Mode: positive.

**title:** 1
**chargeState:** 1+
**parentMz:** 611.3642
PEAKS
443.1776 (127) = C28H28O3P+; 499.2397 (999) = C32H36O3P+; 555.3026 (235) = C36H44O3P+ (loss of C4H8); 611.3644 (21) = C40H52O3P+ precursor
Result: Best ion formula, uncertain: C40H52O3P+. Estimated probability 0.66. It comes off at 15.7 min.
Possible structures for C40H51O3P [M+H]+ (probability): 10% CC(C)(C)c1ccc(OP(Oc2ccc(-c3ccccc3)cc2)Oc2ccc(C(C)(C)C)cc2C(C)(C)C)c(C(C)(C)C)c1 (in silico) | 90% other

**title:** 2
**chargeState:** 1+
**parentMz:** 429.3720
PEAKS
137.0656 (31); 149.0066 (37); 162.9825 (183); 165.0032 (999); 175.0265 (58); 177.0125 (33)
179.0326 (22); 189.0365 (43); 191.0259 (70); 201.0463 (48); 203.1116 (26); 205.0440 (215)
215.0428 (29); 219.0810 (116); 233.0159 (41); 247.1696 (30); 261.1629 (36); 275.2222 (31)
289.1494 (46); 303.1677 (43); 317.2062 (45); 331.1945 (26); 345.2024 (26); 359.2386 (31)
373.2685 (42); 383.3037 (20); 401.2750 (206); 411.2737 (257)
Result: Ion formula C29H49O2+; adduct and structure open. This scan alone may not settle the call. Much of the strong signal is not assigned to this ion. It comes off at 15.9 min.

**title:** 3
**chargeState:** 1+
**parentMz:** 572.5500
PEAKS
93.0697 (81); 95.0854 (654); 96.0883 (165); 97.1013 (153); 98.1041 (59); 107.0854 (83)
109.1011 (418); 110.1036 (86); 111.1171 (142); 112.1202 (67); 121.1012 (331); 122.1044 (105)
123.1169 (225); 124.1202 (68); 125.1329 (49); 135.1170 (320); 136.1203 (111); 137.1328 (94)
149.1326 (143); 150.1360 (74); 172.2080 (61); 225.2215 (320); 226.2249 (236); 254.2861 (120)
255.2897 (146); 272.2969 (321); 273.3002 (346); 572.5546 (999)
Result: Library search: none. No formula scored well. Fragments with one fitting formula: 149.1326 C11H17+, 137.1328 C10H17+, 135.1170 C10H15+, 125.1329 C9H17+, 123.1169 C9H15+, 121.1012 C9H13+, 111.1171 C8H15+, 109.1011 C8H13+, 107.0854 C8H11+, 97.1013 C7H13+, 95.0854 C7H11+, 93.0697 C7H9+. It comes off at 16.0 min.

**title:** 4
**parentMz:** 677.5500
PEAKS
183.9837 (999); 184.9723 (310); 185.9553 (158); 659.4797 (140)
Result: Reads as inorganic or metal-containing ion. Estimated probability 0.80. It comes off at 16.1 min.

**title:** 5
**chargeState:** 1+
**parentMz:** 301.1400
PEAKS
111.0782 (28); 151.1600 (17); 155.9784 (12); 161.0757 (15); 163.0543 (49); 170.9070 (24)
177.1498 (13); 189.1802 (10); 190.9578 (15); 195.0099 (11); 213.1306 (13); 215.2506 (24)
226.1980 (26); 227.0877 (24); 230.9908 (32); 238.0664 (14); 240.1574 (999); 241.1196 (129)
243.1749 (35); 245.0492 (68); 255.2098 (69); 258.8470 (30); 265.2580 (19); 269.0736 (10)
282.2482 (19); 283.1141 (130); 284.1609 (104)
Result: Ion formula C16H22NaO4+; adduct and structure open. Another ion of the same compound would help confirm this. It comes off at 16.1 min.

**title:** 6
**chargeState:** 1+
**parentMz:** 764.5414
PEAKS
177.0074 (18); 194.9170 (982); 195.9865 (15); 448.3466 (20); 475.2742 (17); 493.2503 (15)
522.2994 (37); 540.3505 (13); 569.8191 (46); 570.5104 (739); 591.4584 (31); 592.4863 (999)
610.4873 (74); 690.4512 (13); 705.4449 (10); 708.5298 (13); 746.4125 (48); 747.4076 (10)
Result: Best ion formula, uncertain: C40H79NO10P+. This scan alone may not settle the call. It comes off at 16.1 min.

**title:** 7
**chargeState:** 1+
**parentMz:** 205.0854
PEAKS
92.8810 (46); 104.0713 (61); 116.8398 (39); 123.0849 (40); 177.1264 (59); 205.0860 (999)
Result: Best ion formula, uncertain: C12H13O3+. This scan alone may not settle the call. It comes off at 16.1 min.

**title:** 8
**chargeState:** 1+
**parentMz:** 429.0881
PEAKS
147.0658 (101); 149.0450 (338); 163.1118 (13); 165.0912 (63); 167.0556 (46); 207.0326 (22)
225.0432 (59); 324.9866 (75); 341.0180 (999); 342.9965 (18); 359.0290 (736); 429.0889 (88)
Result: Reads as siloxane background ion. Estimated probability 0.95. It comes off at 16.2 min.

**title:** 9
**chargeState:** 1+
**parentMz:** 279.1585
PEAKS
105.1210 (11); 108.0441 (10); 149.0233 (999) = C8H5O3+; 279.1566 (14) = C16H23O4+ precursor
Result: Likely formula C16H22O4 ([M+H]+, ion C16H23O4+). Likely class: Benzene and substituted derivatives. Estimated probability 0.80. It comes off at 16.3 min.
Possible structures for C16H22O4 [M+H]+ (probability): 27% Dibutyl phthalate, CCCCOC(=O)c1ccccc1C(=O)OCCCC | 7% Diisobutyl phthalate, CC(C)COC(=O)c1ccccc1C(=O)OCC(C)C | 6% Octyl hydrogen phthalate, CCCCCCCCOC(=O)c1ccccc1C(=O)O | 60% other

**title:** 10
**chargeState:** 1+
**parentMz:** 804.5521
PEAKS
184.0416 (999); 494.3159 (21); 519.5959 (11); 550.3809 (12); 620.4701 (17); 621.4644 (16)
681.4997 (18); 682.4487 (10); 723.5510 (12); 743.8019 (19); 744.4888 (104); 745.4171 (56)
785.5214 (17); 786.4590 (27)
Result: Best ion formula, uncertain: C46H79NO8P+. Much of the strong signal is not assigned to this ion. It comes off at 16.4 min.

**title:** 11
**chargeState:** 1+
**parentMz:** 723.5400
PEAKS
146.9818 (124) = C2H5NaO4P+; 500.4825 (23); 518.4930 (28); 540.4750 (999) = C34H63NNaO2+; 664.4675 (431) = C36H68NNaO6P+ (loss of C3H9N); 723.5427 (42) = C39H77N2NaO6P+ precursor
Result: A weak lead: SM 34:2;O2, C39H77N2O6P, [M+Na]+. Estimated probability 0.55. It comes off at 16.4 min.

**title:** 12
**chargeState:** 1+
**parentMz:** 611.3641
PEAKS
443.1773 (121) = C28H28O3P+; 499.2394 (999) = C32H36O3P+; 555.3023 (255) = C36H44O3P+ (loss of C4H8); 611.3643 (22) = C40H52O3P+ precursor
Result: Best ion formula, uncertain: C40H52O3P+. Likely class: Benzene and substituted derivatives. Estimated probability 0.66. It comes off at 16.4 min.
Possible structures for C40H51O3P [M+H]+ (probability): 10% CC(C)(C)c1ccc(OP(Oc2ccc(-c3ccccc3)cc2)Oc2ccc(C(C)(C)C)cc2C(C)(C)C)c(C(C)(C)C)c1 (in silico) | 90% other

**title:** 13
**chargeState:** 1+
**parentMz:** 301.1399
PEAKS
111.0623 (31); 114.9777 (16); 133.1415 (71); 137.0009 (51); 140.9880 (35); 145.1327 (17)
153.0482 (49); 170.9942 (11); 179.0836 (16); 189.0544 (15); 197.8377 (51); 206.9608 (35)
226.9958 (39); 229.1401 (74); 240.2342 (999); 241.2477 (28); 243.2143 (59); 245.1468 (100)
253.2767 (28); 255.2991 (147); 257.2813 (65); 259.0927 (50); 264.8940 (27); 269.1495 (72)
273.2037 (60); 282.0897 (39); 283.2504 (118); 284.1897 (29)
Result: Ion formula C16H22NaO4+; adduct and structure open. Another ion of the same compound would help confirm this. It comes off at 16.6 min.

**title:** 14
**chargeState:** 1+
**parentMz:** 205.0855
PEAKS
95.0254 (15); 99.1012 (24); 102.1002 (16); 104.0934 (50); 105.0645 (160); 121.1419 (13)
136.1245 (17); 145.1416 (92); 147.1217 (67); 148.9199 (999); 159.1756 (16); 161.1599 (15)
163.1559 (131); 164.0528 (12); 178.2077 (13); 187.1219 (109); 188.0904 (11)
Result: Best ion formula, uncertain: C12H13O3+. This scan alone may not settle the call. Much of the strong signal is not assigned to this ion. It comes off at 16.6 min.

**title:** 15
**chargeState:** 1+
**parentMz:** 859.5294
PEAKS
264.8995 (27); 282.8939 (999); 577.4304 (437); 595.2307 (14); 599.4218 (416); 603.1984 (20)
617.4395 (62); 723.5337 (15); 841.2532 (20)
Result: Best ion formula, uncertain: C43H81NaO13P+. This scan alone may not settle the call. Much of the strong signal is not assigned to this ion. It comes off at 16.7 min.

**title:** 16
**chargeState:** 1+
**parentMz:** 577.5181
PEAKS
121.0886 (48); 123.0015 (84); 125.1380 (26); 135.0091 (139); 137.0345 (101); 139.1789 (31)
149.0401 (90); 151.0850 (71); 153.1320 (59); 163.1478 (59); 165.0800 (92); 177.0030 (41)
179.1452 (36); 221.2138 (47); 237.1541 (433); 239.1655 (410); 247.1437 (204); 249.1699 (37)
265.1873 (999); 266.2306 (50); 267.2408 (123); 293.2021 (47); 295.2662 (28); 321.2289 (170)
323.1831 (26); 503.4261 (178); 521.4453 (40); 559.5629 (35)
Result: Ion formula C37H69O4+; adduct and structure open. This scan alone may not settle the call. Much of the strong signal is not assigned to this ion. It comes off at 16.7 min.

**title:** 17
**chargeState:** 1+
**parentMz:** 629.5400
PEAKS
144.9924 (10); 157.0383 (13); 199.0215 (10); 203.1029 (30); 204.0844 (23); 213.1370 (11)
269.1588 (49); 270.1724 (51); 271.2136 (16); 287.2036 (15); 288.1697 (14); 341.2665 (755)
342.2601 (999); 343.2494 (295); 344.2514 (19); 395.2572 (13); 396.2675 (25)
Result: Best ion formula, uncertain: C41H71O4+. The selected precursor is its M+2 isotope peak. It comes off at 17.0 min.

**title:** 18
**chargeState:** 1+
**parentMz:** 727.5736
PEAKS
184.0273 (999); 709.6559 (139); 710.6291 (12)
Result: Ion formula C41H80N2O6P+; adduct and structure open. This scan alone may not settle the call. It comes off at 17.0 min.

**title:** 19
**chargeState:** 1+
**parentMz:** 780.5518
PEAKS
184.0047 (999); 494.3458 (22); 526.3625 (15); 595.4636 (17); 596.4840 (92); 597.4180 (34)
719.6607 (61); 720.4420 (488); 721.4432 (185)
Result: Best ion formula, uncertain: C44H79NO8P+. This scan alone may not settle the call. It comes off at 17.1 min.

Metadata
Species: Homo sapiens
Acquired on: LTQ Velos ETD
Preparation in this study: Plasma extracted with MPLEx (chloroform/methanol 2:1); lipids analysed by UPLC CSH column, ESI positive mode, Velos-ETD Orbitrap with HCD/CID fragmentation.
Method: LC-MS/MS lipidomics, positive mode
Material: blood plasma
Clinical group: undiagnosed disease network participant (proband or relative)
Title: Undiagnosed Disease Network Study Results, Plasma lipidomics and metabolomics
